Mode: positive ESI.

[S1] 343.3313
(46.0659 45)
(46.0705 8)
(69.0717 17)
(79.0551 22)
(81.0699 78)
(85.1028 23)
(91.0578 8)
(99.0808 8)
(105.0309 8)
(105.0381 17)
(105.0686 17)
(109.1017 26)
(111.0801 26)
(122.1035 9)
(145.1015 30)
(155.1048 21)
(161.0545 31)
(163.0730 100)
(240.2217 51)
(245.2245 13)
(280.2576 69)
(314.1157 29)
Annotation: By mass alone: 109.1017 C8H13+, 85.1028 C6H13+, 79.0551 C6H7+, 46.0659 C2H8N+. Retention 6.7 min.

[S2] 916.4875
(85.0288 11) "C4H5O2+"
(127.0378 5) "C6H7O3+"
(129.0525 23)
(145.0479 7)
(147.0647 37) "C6H11O4+"
(163.0630 5)
(205.0855 4)
(243.0893 5)
(255.0867 12) "C12H15O6+"
(273.0990 20) "C12H17O7+"
(285.1834 10) "C19H25O2+"
(297.2206 4) "C21H29O+"
(309.1172 53) "C12H21O9+"
(325.1141 7) "C12H21O10+"
(411.2875 16) "C27H39O3+"
(429.2972 100) "C27H41O4+"
(471.1729 31)
(539.3273 8) "C29H47O9+"
(539.3491 4)
(557.3407 8)
(573.3555 6)
(899.4552 8)
Annotation: Ion formula probably C45H74NO18+. (p = 0.51). Retention 6.7 min.

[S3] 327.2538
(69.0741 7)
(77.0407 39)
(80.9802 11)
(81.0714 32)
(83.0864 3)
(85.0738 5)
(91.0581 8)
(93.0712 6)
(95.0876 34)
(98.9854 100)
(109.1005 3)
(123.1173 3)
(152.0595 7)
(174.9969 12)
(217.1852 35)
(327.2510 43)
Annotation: Ion formula probably C19H35O4+. The call may need more than this one scan. Much of the strong signal is not assigned to this ion. Retention 6.7 min.

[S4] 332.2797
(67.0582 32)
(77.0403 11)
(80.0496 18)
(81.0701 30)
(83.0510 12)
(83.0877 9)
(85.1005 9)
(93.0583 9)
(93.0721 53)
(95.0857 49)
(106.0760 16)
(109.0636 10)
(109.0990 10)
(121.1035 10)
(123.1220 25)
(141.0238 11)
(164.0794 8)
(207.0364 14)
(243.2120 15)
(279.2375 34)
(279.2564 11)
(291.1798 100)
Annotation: Ion formula probably C18H38NO4+. A better scan would help confirm this. Much of the strong signal is not assigned to this ion. Retention 6.7 min.

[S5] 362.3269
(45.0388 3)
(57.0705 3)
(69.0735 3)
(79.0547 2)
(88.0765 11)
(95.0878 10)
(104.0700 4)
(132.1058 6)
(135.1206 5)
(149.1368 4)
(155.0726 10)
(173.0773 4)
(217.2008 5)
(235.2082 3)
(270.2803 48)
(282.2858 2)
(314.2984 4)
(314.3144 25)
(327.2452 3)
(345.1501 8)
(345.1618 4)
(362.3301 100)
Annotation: Composition C20H44NO4+; not identified further. A better scan would help confirm this. Retention 6.7 min.

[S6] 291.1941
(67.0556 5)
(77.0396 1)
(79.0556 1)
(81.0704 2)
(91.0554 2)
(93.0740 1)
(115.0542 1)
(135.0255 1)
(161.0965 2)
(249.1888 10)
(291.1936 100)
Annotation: Ion formula probably C18H27O3+. A better scan would help confirm this. Retention 6.7 min.

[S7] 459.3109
(79.0584 3)
(95.0905 3)
(113.0224 55) "C5H5O3+"
(121.1015 6) "C9H13+"
(145.0997 4)
(147.1172 4)
(165.0552 8) "C9H9O3+"
(167.0712 100) "C9H11O3+"
(171.1155 8) "C13H15+"
(181.0810 9)
(223.1389 2)
(261.1474 7) "C16H21O3+"
(273.1554 10)
(291.1823 20)
(341.2176 8)
(355.2296 5) "C23H31O3+"
(405.2874 3)
(423.2924 76) "C28H39O3+ loss of 2 H2O"
(441.2772 12)
(441.3105 83)
(459.3069 42) "C28H43O5+ (precursor)"
Annotation: Ion C28H43O5+, likely [M+H]+ of C28H42O5; structure open. A better scan would help confirm this. (p = 0.84). Retention 6.7 min.
Ranked candidates for C28H42O5 [M+H]+: C=C1CCC2C(C)(CC(O)C=C(C)C)C(O)CCC2(C)C1Cc1c(OC)oc(C)c(C)c1=O (0.07); candelalide C, C=C1CCC2C3(C)CCC(C(C)(C)O)OC3CCC2(C)C1Cc1c(OC)oc(C)c(C)c1=O (0.05); none of these (0.88)

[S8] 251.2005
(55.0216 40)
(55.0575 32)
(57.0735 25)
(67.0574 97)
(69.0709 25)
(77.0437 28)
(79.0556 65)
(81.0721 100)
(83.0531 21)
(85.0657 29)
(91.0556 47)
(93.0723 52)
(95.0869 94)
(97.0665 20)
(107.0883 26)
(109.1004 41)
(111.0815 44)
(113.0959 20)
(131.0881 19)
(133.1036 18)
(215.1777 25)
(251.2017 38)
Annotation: Composition C16H27O2+; not identified further. May be an in-source fragment. Much of the strong signal is not assigned to this ion. Retention 6.8 min.

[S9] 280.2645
(55.0575 44)
(67.0569 61)
(69.0721 54)
(79.0564 32)
(81.0719 95)
(83.0873 34) "C6H11+"
(91.0559 23) "C7H7+"
(93.0711 32) "C7H9+"
(95.0867 100) "C7H11+"
(97.1028 26) "C7H13+"
(105.0711 26) "C8H9+"
(107.0868 21) "C8H11+"
(109.1024 49) "C8H13+"
(119.0867 18) "C9H11+"
(121.1026 21) "C9H13+"
(123.1177 19) "C9H15+"
(133.1024 22) "C10H13+"
(147.1191 19)
(161.1338 15)
(245.2263 36) "C18H29+ loss of H2O + NH3"
(263.2367 19) "C18H31O+ loss of NH3"
(280.2662 26) "C18H34NO+ (precursor)"
Annotation: Composition C18H34NO+; not identified further. Likely class: Fatty Acyls. (p = 1.00). Retention 6.8 min.

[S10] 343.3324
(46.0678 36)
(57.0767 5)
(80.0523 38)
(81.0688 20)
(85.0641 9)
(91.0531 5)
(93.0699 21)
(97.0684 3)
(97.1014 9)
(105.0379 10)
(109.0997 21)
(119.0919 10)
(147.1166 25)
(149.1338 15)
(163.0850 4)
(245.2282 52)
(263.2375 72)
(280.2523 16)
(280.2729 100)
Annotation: By mass alone: 97.1014 C7H13+. Retention 6.8 min.

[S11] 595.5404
(81.0709 2)
(95.0871 3)
(109.1008 3)
(161.1313 2)
(179.1780 2)
(245.2262 13) "C18H29+"
(263.2364 24) "C18H31O+"
(279.2306 3)
(280.2632 100) "C18H34NO+"
(296.2581 5) "C18H34NO2+"
(297.2609 4) "C22H33+"
(298.2634 3)
(298.2785 2)
Annotation: Ion formula probably C36H71N2O4+. (p = 0.65). Retention 6.8 min.

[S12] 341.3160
(46.0675 14)
(67.0547 8) "C5H7+"
(77.0404 4)
(81.0692 19) "C6H9+"
(82.0770 12)
(91.0540 9) "C7H7+"
(93.0702 16) "C7H9+"
(95.0872 22) "C7H11+"
(107.0873 47) "C8H11+"
(109.1009 27) "C8H13+"
(125.0960 18) "C8H13O+"
(135.1142 4)
(149.1381 12)
(177.1632 17) "C13H21+"
(279.2281 94)
(279.2448 16) "C17H31N2O+ loss of C3H10O"
(296.2585 100) "C18H34NO2+ loss of C2H7N"
Annotation: Tentatively CC(C)CCC(CC(=O)NCCCN(C)C)C1CCOC(C)(C)C1 (C20H40N2O2, [M+H]+). A better scan would help confirm this. (p = 0.60). Retention 6.9 min.
Ranked candidates for C20H40N2O2 [M+H]+: CC(C)CCC(CC(=O)NCCCN(C)C)C1CCOC(C)(C)C1 (0.60); none of these (0.40)

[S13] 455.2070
(107.0516 21)
(131.0513 16)
(167.0700 78) "C9H11O3+"
(177.0568 15)
(191.0722 34) "C11H11O3+"
(199.0757 35) "C13H11O2+"
(219.0844 14)
(233.0982 43) "C17H13O+"
(259.0741 27)
(261.0940 18) "C18H13O2+"
(275.1035 27)
(277.0952 14)
(278.0954 18)
(289.0873 70)
(290.0870 27)
(293.1178 17) "C19H17O3+"
(306.0935 16)
(307.0936 16)
(321.1097 100) "C20H17O4+"
(321.1299 18) "C24H17O+"
(353.1474 46)
(423.1732 15)
Annotation: Ion formula probably C26H31O7+. A better scan would help confirm this. (p = 0.81). Retention 6.9 min.

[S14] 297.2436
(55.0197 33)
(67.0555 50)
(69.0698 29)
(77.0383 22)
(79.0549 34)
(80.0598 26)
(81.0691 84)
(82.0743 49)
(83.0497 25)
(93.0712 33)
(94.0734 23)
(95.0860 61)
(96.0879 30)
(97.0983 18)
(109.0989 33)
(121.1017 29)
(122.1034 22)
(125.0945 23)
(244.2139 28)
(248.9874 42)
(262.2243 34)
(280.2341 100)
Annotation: Composition C18H33O3+; not identified further. Much of the strong signal is not assigned to this ion. Retention 6.9 min.

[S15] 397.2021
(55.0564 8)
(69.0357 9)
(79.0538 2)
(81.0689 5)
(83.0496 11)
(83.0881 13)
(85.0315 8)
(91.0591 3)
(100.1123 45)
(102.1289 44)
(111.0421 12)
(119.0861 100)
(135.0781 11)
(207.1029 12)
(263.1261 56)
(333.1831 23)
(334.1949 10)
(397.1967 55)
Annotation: By mass alone: 119.0861 C9H11+, 102.1289 C6H16N+, 100.1123 C6H14N+. Retention 7.0 min.

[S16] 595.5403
(81.0721 3)
(95.0857 3)
(97.1010 3)
(109.1007 4)
(123.1149 2)
(127.1116 2)
(133.1011 3)
(135.1173 3)
(165.1629 3)
(179.1806 3)
(181.1597 2)
(245.2270 15) "C18H29+"
(263.2370 23) "C18H31O+"
(279.2274 2)
(280.2300 3)
(280.2636 100) "C18H34NO+"
(281.2425 5)
(281.2624 3)
(296.2559 7)
(297.2611 9) "C22H33+"
(298.2612 5)
(318.2399 15)
Annotation: Ion formula probably C36H71N2O4+. (p = 0.65). Retention 7.0 min.

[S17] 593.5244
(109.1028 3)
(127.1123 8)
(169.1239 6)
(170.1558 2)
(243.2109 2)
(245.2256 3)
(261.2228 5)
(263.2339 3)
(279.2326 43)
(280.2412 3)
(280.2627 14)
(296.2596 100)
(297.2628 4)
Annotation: Ranked ion formulas (unconfirmed): C36H69N2O4+ (score 0.42, explains 88%). By mass alone: 169.1239 C10H17O2+. Retention 7.0 min.

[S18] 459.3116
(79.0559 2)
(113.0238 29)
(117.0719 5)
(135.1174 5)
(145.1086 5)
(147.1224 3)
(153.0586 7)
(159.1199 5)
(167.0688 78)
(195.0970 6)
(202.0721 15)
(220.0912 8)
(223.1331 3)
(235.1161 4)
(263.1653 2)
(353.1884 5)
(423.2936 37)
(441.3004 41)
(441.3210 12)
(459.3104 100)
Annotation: Mass differences fit H2O to 441.3004, 2 H2O to 423.2936. By mass alone: 135.1174 C10H15+, 113.0238 C5H5O3+. Retention 7.0 min.

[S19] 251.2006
(43.0196 10)
(55.0197 100)
(55.0566 54)
(57.0721 12)
(67.0556 72) "C5H7+"
(69.0699 19) "C5H9+"
(77.0394 14) "C6H5+"
(79.0554 78) "C6H7+"
(81.0709 77) "C6H9+"
(83.0506 29) "C5H7O+"
(83.0882 28)
(91.0562 45)
(93.0712 67) "C7H9+"
(95.0856 78) "C7H11+"
(98.9855 12)
(105.0742 28)
(107.0850 39) "C8H11+"
(109.1051 21)
(111.0803 94) "C7H11O+"
(121.0999 33) "C9H13+"
(123.1145 17)
(135.1149 24)
Annotation: Ion C16H27O2+, likely [M+H]+ of C16H26O2; structure open. (p = 0.95). Retention 7.1 min.

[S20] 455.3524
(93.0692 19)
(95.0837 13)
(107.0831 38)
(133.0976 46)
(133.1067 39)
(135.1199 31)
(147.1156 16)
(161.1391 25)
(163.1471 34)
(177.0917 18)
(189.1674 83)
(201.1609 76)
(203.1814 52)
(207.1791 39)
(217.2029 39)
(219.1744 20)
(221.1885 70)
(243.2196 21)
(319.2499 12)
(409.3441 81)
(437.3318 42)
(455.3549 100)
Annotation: Ion C30H47O3+, likely [M+H]+ of C30H46O3; structure open. Retention 7.1 min.

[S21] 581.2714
(103.0546 3)
(105.0712 3)
(131.0498 7) "C9H7O+"
(133.0659 6) "C9H9O+"
(161.0604 29) "C10H9O2+"
(163.0762 14) "C10H11O2+"
(193.0866 96) "C11H13O3+"
(199.0767 2)
(285.1082 3)
(291.1042 8)
(295.1482 3)
(317.1359 6)
(323.1269 5)
(393.1692 2)
(457.2175 2)
(479.1982 4)
(581.2722 100) "C31H42NaO9+ (precursor)"
Annotation: Tentatively COc1cc(C(OC)C(COC(=O)CC(C)C)Oc2ccc(C=CCOC(=O)CC(C)C)cc2OC)ccc1O (C31H42O9, [M+Na]+). Likely class: Phenols. (p = 0.53). Retention 7.1 min.
Ranked candidates for C31H42O9 [M+Na]+: COc1cc(C(OC)C(COC(=O)CC(C)C)Oc2ccc(C=CCOC(=O)CC(C)C)cc2OC)ccc1O (0.53); none of these (0.47)

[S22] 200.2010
(41.0419 16)
(43.0578 21)
(44.0158 4)
(55.0548 6) "C4H7+"
(57.0381 3)
(57.0725 12)
(71.0488 6) "C4H7O+"
(71.0861 4) "C5H11+"
(72.0816 1) "C4H10N+"
(74.0608 13) "C3H8NO+"
(77.0402 1)
(81.0693 3) "C6H9+"
(83.0860 1) "C6H11+"
(86.0597 2) "C4H8NO+"
(88.0754 28) "C4H10NO+"
(95.0820 2)
(97.1020 2) "C7H13+"
(100.0775 2) "C5H10NO+"
(102.0910 18) "C5H12NO+ loss of C7H14"
(116.1056 11) "C6H14NO+ loss of C6H12"
(130.1219 4) "C7H16NO+ loss of C5H10"
(200.2000 100) "C12H26NO+ (precursor)"
Annotation: Tentatively Dodecanamide, CCCCCCCCCCCC(N)=O or a related isomer (C12H25NO, [M+H]+). (p = 0.62). Retention 7.1 min.
Ranked candidates for C12H25NO [M+H]+: Dodecanamide, CCCCCCCCCCCC(N)=O (0.62); none of these (0.38)

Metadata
Source given for the study: unidentified soil organisms
Instrument: TripleTOF 5600
Study design: Untargeted metabolomics of soil samples was used to study how soil metabolites change under different nitrogen deposition conditions.
Sample: method: positive mode, TripleTOF 5600; material: soil
Study: Nitrogen deposition soil samples
Accession: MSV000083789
